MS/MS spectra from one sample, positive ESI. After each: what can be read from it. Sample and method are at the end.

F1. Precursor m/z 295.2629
277.2161:999 81.0700:835[C6H9+] 95.0854:779[C7H11+] 69.0701:639[C5H9+] 67.0545:597[C5H7+] 83.0856:593[C6H11+] 109.1011:588[C8H13+] 97.1011:569[C7H13+] 93.0698:537[C7H9+] 107.0855:478[C8H11+] 121.1011:446 57.0703:430[C4H9+] 71.0858:413[C5H11+] 133.1011:389 245.2262:384[C18H29+ (loss of CH6O2)] 151.1116:384[C10H15O+] 55.0547:362[C4H7+] 135.1167:355 119.0855:333[C9H11+] 263.2368:322[C18H31O+ (loss of CH4O)] 147.1167:313[C11H15+] 79.0544:313[C6H7+] 161.1324:306[C12H17+] 149.1324:303[C11H17+] 137.0959:292[C9H13O+] 99.0803:290[C6H11O+] 105.0698:280[C8H9+] 179.1429:268[C12H19O+] 165.1273:256[C11H17O+] 91.0542:234[C7H7+] 125.0960:232[C8H13O+] 123.1167:224[C9H15+] 95.0491:213[C6H7O+] 111.0804:196[C7H11O+] 175.1480:182 163.1480:175[C12H19+]
Interpretation: The ion is C19H35O2+. Estimated probability 1.00. RT = 7.5 min

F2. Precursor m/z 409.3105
121.0647:999[C8H9O+] 95.0855:619[C7H11+] 69.0701:519[C5H9+] 147.0803:482[C10H11O+] 173.0959:453[C12H13O+] 81.0700:436[C6H9+] 109.1012:361[C8H13+] 135.1166:350 123.1167:311[C9H15+] 107.0855:307[C8H11+] 83.0856:287[C6H11+] 121.1010:282 149.1324:215[C11H17+] 147.1167:202[C11H15+] 391.2952:198 133.1011:183 309.2246:178 93.0699:177[C7H9+] 119.0854:172[C9H11+] 161.0958:170[C11H13O+] 161.1323:170[C12H17+] 71.0858:168[C5H11+] 163.1481:164[C12H19+] 57.0703:145[C4H9+] 135.0804:141[C9H11O+] 145.1010:138[C11H13+] 97.1012:131[C7H13+] 187.1115:129[C13H15O+] 67.0545:128[C5H7+] 159.1168:125[C12H15+] 105.0698:124[C8H9+] 267.1745:119[C19H23O+] 159.0802:117[C11H11O+] 177.1638:112[C13H21+] 175.1475:109[C13H19+] 111.0803:101[C7H11O+]
Interpretation: Best ion formula, uncertain: C28H41O2+. Estimated probability 0.70. RT = 7.5 min

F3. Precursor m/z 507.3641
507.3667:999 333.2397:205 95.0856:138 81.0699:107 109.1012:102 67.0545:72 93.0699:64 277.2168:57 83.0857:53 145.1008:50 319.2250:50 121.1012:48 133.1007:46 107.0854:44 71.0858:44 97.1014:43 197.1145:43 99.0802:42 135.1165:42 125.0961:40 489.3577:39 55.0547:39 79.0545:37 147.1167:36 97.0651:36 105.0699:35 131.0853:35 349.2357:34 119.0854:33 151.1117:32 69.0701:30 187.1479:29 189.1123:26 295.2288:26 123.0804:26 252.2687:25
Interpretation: By mass alone: 151.1117 C10H15O+, 147.1167 C11H15+, 145.1008 C11H13+, 131.0853 C10H11+, 125.0961 C8H13O+, 123.0804 C8H11O+, 119.0854 C9H11+, 109.1012 C8H13+, 107.0854 C8H11+, 105.0699 C8H9+, 99.0802 C6H11O+, 97.1014 C7H13+, 97.0651 C6H9O+, 95.0856 C7H11+, 93.0699 C7H9+, 83.0857 C6H11+, 81.0699 C6H9+, 79.0545 C6H7+, 71.0858 C5H11+, 69.0701 C5H9+, 67.0545 C5H7+, 55.0547 C4H7+. RT = 7.5 min

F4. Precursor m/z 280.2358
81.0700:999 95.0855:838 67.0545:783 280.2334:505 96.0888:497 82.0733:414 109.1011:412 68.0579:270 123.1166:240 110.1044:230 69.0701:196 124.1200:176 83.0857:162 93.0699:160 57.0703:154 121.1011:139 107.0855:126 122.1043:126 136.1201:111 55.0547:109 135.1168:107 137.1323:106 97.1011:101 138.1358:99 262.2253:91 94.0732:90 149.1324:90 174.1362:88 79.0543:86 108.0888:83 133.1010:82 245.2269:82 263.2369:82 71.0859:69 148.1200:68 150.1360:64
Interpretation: The ion is C18H31O2+. Class: Fatty Acyls. The selected precursor is its M+1 isotope peak. Estimated probability 0.98. RT = 7.5 min

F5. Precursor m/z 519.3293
239.0887:999[C10H16NaO5+] 225.1097:187[C10H18NaO4+] 519.3254:169[C28H48NaO7+ (precursor)] 317.2086:80[C18H30NaO3+] 331.2241:29 211.0941:23 81.0701:21 67.0545:20 303.2295:17 95.0854:15 107.0852:13 97.1010:13 55.0547:13 93.0697:12 69.0700:11
Interpretation: Likely formula C28H48O7 ([M+Na]+, ion C28H48NaO7+). This scan alone may not settle the call. Estimated probability 0.86. RT = 7.6 min

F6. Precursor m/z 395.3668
395.3686:999[C29H47+ (precursor)] 145.1011:714[C11H13+] 159.1168:637[C12H15+] 81.0700:634[C6H9+] 69.0702:456[C5H9+] 95.0854:447[C7H11+] 71.0858:431[C5H11+] 133.1011:407 147.1167:395[C11H15+] 109.1011:359[C8H13+] 83.0856:310[C6H11+] 107.0855:280[C8H11+] 97.1011:251[C7H13+] 57.0703:250[C4H9+] 105.0698:231[C8H9+] 173.1323:220[C13H17+] 93.0698:209[C7H9+] 121.1011:203 67.0546:202[C5H7+] 131.0855:191[C10H11+] 123.1166:182[C9H15+] 85.1012:172[C6H13+] 135.1167:163 99.0804:146 119.0854:146[C9H11+] 161.1324:145[C12H17+] 157.1011:138[C12H13+] 199.1483:135[C15H19+] 111.1168:135[C8H15+] 117.0698:123[C9H9+] 149.1325:114[C11H17+] 55.0547:108[C4H7+] 213.1640:108[C16H21+] 187.1476:106[C14H19+] 79.0543:105[C6H7+] 91.0541:101[C7H7+]
Interpretation: Likely formula C29H50O2 ([M+H-2H2O]+, ion C29H47+). Estimated probability 0.86. RT = 7.6 min

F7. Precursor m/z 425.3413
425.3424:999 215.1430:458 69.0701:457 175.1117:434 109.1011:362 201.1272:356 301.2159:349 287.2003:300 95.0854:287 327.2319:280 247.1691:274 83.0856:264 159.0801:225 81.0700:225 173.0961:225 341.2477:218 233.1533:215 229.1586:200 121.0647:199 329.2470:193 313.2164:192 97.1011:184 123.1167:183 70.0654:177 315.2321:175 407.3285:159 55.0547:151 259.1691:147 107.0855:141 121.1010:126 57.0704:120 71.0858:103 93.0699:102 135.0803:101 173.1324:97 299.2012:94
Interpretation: By mass alone: 173.1324 C13H17+, 135.0803 C9H11O+, 123.1167 C9H15+, 121.0647 C8H9O+, 109.1011 C8H13+, 107.0855 C8H11+, 97.1011 C7H13+, 95.0854 C7H11+, 93.0699 C7H9+, 83.0856 C6H11+, 81.0700 C6H9+, 71.0858 C5H11+, 70.0654 C4H8N+, 69.0701 C5H9+, 57.0704 C4H9+, 55.0547 C4H7+. Often a marker: 70.0654 (proline immonium); isomers are possible. RT = 7.6 min

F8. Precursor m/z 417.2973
417.2951:999[C24H42NaO4+ (precursor)] 399.3259:495 191.1064:197[C12H15O2+] 95.0855:165[C7H11+] 109.1011:136[C8H13+] 81.0700:134[C6H9+] 381.3150:124 175.1117:111[C12H15O+] 107.0855:94[C8H11+] 69.0702:90[C5H9+] 287.2006:85 173.0959:72[C12H13O+] 121.1012:65 219.2106:61[C16H27+] 83.0856:59[C6H11+] 71.0858:59[C5H11+] 93.0697:58[C7H9+] 97.1011:55[C7H13+] 67.0545:55[C5H7+] 135.0802:54[C9H11O+] 135.1168:52 133.1010:51 57.0704:48[C4H9+] 123.1168:48[C9H15+] 363.3060:48 159.1167:45[C12H15+] 145.1012:44[C11H13+] 147.1165:44[C11H15+] 111.1168:40[C8H15+] 119.0855:40[C9H11+] 97.0647:37[C6H9O+] 109.0645:34[C7H9O+] 131.0849:32[C10H11+] 79.0541:30[C6H7+] 105.0694:28[C8H9+] 157.1006:28[C12H13+]
Interpretation: Best ion formula, uncertain: C24H42NaO4+. Another ion of the same compound would help confirm this. Estimated probability 0.88. RT = 7.6 min

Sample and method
Source given for the study: environmental samples
Mass spectrometer: Q Exactive
Preparation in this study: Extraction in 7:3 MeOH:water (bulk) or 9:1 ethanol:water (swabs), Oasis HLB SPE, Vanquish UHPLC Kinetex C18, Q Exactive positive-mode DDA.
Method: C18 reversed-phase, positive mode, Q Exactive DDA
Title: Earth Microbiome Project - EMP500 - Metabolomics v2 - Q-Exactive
